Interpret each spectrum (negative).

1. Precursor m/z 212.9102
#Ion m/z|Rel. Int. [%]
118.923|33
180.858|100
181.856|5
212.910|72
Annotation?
Reads as inorganic or metal-containing ion. The spectrum may be mixed. RT = 33.0 min CE 21.5.

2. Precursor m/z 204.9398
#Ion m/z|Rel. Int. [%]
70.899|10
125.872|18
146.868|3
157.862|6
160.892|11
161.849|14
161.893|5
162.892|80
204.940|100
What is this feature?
Reads as inorganic or metal-containing ion. RT = 33.0 min CE 21.5.

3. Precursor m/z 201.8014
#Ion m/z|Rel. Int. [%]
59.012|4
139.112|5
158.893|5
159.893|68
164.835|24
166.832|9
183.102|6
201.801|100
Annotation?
Reads as inorganic or metal-containing ion. The spectrum may be mixed. RT = 33.0 min CE 21.5.

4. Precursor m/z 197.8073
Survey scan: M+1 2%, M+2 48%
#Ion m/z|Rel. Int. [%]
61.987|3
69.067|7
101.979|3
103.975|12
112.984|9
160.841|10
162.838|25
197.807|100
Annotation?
Reads as inorganic or metal-containing ion. RT = 33.0 min CE 21.5.

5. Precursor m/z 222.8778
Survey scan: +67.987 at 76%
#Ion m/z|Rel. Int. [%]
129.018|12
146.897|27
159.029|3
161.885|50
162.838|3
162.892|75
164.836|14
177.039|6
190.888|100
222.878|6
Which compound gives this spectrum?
Reads as inorganic or metal-containing ion. RT = 33.0 min CE 21.5.

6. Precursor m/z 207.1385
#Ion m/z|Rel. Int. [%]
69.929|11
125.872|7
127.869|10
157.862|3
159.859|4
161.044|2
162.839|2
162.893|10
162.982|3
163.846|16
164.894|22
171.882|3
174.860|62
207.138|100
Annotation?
Reads as inorganic or metal-containing ion. The spectrum may be mixed. RT = 33.0 min CE 21.5.

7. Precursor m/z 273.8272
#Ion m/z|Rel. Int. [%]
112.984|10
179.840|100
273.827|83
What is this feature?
Reads as inorganic or metal-containing ion. This scan alone may not settle the call. RT = 33.0 min CE 21.5.

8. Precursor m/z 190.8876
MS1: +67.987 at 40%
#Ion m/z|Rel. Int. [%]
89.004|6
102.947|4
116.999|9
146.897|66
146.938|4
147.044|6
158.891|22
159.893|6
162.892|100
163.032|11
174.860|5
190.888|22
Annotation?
Reads as inorganic or metal-containing ion. RT = 33.0 min CE 21.5.

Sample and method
Source: Solanum lycopersicum
MS platform: Thermo Q Exactive Plus Orbitrap
Extract: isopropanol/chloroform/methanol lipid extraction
Strain: Moneymaker
Method: C30 reversed phase, negative mode
Treatment: hypoxia (48 h waterlogging)
Material: roots
Dataset: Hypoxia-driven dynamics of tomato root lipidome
